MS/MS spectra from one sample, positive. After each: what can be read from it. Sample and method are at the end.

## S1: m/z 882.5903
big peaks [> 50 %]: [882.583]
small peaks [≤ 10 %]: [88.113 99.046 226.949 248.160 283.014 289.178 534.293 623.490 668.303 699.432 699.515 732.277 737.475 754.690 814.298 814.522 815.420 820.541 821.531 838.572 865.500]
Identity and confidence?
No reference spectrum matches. No formula scored well. Precursor loses C5H8 to 814.522. RT = 12.6 min

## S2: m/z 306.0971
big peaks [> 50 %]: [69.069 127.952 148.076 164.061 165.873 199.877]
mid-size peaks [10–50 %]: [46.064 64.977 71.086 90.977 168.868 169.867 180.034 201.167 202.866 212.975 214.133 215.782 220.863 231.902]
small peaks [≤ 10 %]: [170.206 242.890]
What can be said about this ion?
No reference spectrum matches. Tentative formulas, best first: C15H16NO6+, score 0.25. Low-mass fragments fit 71.086 C5H11+, 69.069 C5H9+, 46.064 C2H8N+. RT = 12.4 min

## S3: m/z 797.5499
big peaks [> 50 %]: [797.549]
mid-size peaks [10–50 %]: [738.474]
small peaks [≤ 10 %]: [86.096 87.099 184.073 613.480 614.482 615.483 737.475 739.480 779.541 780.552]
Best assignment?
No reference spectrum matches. No formula scored well. Precursor loses C3H9N to 738.474. Low-mass fragments fit 86.096 C5H12N+. RT = 12.4 min

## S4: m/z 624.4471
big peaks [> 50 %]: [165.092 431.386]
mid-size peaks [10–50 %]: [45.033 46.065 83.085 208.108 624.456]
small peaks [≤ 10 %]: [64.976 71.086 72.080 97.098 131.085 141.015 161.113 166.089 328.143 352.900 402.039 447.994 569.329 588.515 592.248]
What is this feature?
Tentative composition C35H62NO8+. RT = 12.5 min.
Fragment ions: 431.386 C29H51O2+ | 208.108 C12H16O3+• | 131.085 C10H11+ | 83.085 C6H11+ | 71.086 C5H11+ | 45.033 C2H5O+

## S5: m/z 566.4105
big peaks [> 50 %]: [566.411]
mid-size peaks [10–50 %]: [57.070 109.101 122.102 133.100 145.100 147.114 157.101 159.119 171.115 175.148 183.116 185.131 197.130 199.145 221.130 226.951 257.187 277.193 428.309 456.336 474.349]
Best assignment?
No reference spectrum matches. No formula scored well. Low-mass fragments fit 171.115 C13H15+, 157.101 C12H13+, 145.100 C11H13+, 133.100 C10H13+, 109.101 C8H13+, 57.070 C4H9+. RT = 12.6 min

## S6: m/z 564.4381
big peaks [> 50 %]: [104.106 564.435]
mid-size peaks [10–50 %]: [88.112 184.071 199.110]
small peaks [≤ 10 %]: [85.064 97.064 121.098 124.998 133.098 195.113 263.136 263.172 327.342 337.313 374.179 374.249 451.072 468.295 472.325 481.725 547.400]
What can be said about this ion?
Likely the lipid LPC O-22:1 (C30H62NO6P, [M+H]+). RT = 12.6 min.
Fragment ions: 564.435 C30H63NO6P+ precursor | 199.110 C14H15O+ | 195.113 C8H20O3P+ | 184.071 C5H15NO4P+ | 124.998 C2H6O4P+ | 104.106 C5H14NO+ | 97.064 C6H9O+ | 88.112 C5H14N+ | 85.064 C5H9O+

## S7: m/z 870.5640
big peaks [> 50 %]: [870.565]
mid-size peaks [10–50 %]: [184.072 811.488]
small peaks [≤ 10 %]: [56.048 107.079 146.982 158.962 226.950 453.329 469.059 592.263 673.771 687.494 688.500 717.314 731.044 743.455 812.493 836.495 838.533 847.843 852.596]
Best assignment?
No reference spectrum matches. No formula scored well. Precursor loses CH4O to 838.533, C3H9N to 811.488. Low-mass fragments fit 56.048 C3H6N+. RT = 12.6 min

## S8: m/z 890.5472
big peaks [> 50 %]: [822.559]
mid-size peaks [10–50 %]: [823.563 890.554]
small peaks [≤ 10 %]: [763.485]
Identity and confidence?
Tentative composition C47H82NNaO11P+. This ion alone may not settle the call. RT = 12.6 min

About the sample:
Organism or sample type: Homo sapiens
Acquired on: 6545 Q-TOF LC/MS
Method: reversed-phase LC
Dose: 5 uL injection
Study: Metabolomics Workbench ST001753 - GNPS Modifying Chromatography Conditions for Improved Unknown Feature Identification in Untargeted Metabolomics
Tags: GNPS
